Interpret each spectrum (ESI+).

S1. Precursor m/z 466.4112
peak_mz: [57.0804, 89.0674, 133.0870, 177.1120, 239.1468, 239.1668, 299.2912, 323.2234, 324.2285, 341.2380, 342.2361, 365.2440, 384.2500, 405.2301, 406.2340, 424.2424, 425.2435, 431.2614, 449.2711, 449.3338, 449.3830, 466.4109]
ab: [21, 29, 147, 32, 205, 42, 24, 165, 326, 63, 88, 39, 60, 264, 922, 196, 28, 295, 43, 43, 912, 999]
Mass differences fit NH3 to 449.3830. Ion formula probably C25H56NO6+. This spectrum alone may not be enough to confirm it. tR 3.1 min.

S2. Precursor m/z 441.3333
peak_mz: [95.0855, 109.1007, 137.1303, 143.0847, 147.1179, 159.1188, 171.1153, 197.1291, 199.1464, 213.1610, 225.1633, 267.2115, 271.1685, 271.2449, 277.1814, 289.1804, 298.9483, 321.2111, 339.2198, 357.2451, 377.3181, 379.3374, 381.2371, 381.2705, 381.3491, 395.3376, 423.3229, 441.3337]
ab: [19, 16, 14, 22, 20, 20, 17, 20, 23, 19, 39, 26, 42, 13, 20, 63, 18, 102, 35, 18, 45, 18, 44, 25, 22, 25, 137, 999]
Mass differences fit H2O to 423.3229, CH2O2 + H2O to 377.3181. Ion formula probably C29H45O3+. A better scan would help confirm this. tR 3.0 min.
Possible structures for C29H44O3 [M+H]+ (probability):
  0.07 Antcamphorol K, C=C(CCC(C)C1CCC2(O)C3=C(C(=O)CC12C)C1(C)CCC(=O)C(C)C1CC3)C(C)C
  0.03 CC(=O)C=CCC(C)C1CCC2(C)C3=C(CCC12C)C1(C)CCC(O)C(C)(C)C1CC3=O
  0.90 other

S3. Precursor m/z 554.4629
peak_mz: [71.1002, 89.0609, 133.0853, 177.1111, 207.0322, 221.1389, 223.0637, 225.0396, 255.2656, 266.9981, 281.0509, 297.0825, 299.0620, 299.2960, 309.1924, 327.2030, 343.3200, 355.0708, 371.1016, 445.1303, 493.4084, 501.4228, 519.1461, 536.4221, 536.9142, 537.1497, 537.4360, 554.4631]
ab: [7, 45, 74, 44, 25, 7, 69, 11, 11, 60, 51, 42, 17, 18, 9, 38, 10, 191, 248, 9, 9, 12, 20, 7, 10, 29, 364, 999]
Mass differences fit NH3 to 537.4360. Small ions: 89.0609 C4H9O2+. No confident formula. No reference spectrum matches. tR 3.0 min.

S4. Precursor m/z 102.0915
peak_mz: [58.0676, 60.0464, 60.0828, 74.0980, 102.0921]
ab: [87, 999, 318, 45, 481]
Ion formula probably C5H12NO+. tR 3.0 min.

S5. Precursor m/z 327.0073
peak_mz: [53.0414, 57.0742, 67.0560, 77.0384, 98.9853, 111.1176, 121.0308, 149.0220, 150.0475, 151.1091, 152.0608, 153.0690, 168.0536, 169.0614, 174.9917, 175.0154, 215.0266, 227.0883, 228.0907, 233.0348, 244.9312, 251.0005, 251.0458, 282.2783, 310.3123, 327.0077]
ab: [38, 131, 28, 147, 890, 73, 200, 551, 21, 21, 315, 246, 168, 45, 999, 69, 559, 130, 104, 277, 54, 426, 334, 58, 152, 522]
Assigned ions: 244.9312 C3H9Cl3O4P+, 111.1176 C8H15+, 77.0384 C6H5+. [M+H]+ of C9H18Cl3O4P; a weak lead is Tris(1-chloro-2-propyl)phosphate, CC(CCl)OP(=O)(OC(C)CCl)OC(C)CCl or something close to it. tR 3.0 min.

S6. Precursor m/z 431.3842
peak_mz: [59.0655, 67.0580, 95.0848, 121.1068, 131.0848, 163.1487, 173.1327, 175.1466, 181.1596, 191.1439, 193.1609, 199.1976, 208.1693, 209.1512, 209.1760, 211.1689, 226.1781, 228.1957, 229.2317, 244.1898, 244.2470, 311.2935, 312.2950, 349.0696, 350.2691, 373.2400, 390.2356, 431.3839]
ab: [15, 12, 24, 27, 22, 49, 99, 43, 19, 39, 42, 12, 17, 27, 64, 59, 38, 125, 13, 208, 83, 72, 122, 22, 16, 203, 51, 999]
Small ions: 173.1327 C13H17+, 163.1487 C12H19+. No confident formula. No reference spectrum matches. tR 3.1 min.

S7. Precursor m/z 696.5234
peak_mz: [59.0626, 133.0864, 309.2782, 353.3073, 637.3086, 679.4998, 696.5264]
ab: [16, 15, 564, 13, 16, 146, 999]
Mass differences fit NH3 to 679.4998. Peaks explained: 679.4998 C36H71O11+, 309.2782 C20H37O2+. [M+NH4]+ of C36H70O11; a weak lead is CCCCCCCCC=CCCCCCCCC(=O)OCCOCCOCCOCCOCCOCCOCCOCCOCCO or something close to it. tR 2.9 min.
Possible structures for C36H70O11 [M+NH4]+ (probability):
  0.59 CCCCCCCCC=CCCCCCCCC(=O)OCCOCCOCCOCCOCCOCCOCCOCCOCCO
  0.41 other

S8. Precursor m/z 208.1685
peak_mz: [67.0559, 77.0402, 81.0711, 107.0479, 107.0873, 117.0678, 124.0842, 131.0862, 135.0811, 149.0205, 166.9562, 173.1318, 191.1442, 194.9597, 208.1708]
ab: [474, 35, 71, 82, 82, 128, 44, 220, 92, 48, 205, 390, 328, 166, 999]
Mass differences fit H2O + NH3 to 173.1318. Ion formula probably C13H22NO+. This ion alone may not settle the call. tR 3.1 min.

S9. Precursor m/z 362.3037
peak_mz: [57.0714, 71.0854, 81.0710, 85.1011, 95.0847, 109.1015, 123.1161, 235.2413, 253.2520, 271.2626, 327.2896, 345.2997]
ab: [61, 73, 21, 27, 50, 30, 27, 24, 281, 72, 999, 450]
Candidate ion formulas, none certain: C23H40NO2+ (score 0.52, explains 95%). If right, neutral C23H39NO2, [M+H]+. If C23H40NO2+: fragment formulas: 271.2626 C17H35O2+, 253.2520 C17H33O+, 71.0854 C5H11+. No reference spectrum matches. tR 3.1 min.

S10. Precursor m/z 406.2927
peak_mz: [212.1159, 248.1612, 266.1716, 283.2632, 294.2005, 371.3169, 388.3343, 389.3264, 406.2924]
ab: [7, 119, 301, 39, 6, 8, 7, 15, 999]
Ion formula probably C22H41NNaO4+. tR 3.0 min.

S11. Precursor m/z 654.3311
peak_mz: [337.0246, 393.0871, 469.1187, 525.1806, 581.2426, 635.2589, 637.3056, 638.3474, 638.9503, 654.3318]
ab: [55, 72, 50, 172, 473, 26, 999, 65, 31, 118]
Mass differences fit NH3 to 637.3056. Main product ions: 637.3056 C33H51O8P2+, 581.2426 C29H43O8P2+, 525.1806 C25H35O8P2+, 469.1187 C21H27O8P2+, 393.0871 C15H23O8P2+. Tentatively CC(C)(C)c1ccc(OP2(=O)OCC3(CO2)COP(=O)(Oc2ccc(C(C)(C)C)cc2C(C)(C)C)OC3)c(C(C)(C)C)c1 (C33H50O8P2, [M+NH4]+). tR 2.7 min.
Possible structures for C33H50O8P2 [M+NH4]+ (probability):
  0.63 CC(C)(C)c1ccc(OP2(=O)OCC3(CO2)COP(=O)(Oc2ccc(C(C)(C)C)cc2C(C)(C)C)OC3)c(C(C)(C)C)c1
  0.37 other

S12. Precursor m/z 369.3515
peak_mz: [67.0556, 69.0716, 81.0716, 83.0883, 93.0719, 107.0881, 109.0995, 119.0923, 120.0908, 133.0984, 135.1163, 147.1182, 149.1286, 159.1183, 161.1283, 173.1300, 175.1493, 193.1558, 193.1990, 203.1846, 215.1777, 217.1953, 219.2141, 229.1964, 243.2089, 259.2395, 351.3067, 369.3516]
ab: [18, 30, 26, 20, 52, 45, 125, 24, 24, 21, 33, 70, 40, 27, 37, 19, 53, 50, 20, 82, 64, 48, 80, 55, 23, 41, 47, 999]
Assigned ions: 215.1777 C16H23+, 147.1182 C11H15+. Composition C27H45+; not identified further. tR 3.0 min.

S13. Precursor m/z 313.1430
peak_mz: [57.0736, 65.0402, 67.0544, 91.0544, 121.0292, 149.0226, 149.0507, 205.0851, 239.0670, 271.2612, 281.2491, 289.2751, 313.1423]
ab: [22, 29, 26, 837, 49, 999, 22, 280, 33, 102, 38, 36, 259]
Fragments: 149.0226 C8H5O3+, 91.0544 C7H7+. [M+H]+ of C19H20O4; probably Benzyl butyl phthalate, CCCCOC(=O)c1ccccc1C(=O)OCc1ccccc1 or a near isomer. tR 3.1 min.
Possible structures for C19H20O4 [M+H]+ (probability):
  0.45 Benzyl butyl phthalate, CCCCOC(=O)c1ccccc1C(=O)OCc1ccccc1
  0.55 other

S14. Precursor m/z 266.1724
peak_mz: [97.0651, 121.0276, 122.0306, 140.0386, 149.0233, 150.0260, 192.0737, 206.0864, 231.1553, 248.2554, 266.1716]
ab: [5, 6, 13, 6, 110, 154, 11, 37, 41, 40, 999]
Composition C13H25NNaO3+; not identified further. This ion alone may not settle the call. tR 3.1 min.

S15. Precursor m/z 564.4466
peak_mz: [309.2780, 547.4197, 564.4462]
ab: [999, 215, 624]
Mass differences fit NH3 to 547.4197. Main product ions: 547.4197 C30H59O8+, 309.2780 C20H37O2+. [M+NH4]+ of C30H58O8; probably CCCCCCCCC=CCCCCCCCC(=O)OCCOCCOCCOCCOCCOCCO or a near isomer. tR 3.0 min.
Possible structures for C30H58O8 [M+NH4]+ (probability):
  0.73 CCCCCCCCC=CCCCCCCCC(=O)OCCOCCOCCOCCOCCOCCO
  0.27 other

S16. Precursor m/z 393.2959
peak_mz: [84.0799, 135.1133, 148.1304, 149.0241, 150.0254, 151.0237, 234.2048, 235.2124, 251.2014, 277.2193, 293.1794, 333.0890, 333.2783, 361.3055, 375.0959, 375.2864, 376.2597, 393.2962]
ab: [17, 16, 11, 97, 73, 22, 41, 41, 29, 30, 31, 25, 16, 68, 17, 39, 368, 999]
Mass differences fit H2O to 375.2864. Peaks explained: 375.2864 C22H40NaO3+, 251.2014 C16H27O2+. Composition C22H42NaO4+; not identified further. tR 3.0 min.

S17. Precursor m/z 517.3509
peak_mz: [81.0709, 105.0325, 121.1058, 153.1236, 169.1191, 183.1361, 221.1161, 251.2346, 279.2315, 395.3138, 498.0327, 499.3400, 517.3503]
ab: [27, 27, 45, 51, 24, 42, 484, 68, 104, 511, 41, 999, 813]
Mass differences fit H2O to 499.3400. Likely formula C26H54O7 ([M+K]+, ion C26H54KO7+). This ion alone may not settle the call. tR 2.6 min.

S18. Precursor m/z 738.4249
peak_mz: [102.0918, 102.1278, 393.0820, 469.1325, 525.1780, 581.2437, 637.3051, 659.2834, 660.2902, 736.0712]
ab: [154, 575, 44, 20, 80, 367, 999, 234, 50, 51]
Small ions: 102.1278 C6H16N+. Candidate ion formulas, none certain: C35H64NO15+ (score 0.15, explains 76%). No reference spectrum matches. tR 2.6 min.

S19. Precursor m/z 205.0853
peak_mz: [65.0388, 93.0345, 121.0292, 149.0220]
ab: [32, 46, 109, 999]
Mass differences fit C4H8 to 149.0220. Main product ions: 149.0220 C8H5O3+, 121.0292 C7H5O2+, 93.0345 C6H5O+. [M+H-H2O]+ of C12H14O4; probably Monobutyl phthalate, CCCCOC(=O)c1ccccc1C(=O)O or a near isomer. tR 3.0 min.
Possible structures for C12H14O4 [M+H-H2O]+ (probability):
  0.41 Monobutyl phthalate, CCCCOC(=O)c1ccccc1C(=O)O
  0.59 other

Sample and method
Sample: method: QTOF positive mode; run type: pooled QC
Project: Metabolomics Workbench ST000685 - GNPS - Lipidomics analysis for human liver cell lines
Tags: Metabolomics Workbench, ST000685, MS analysis
Accession: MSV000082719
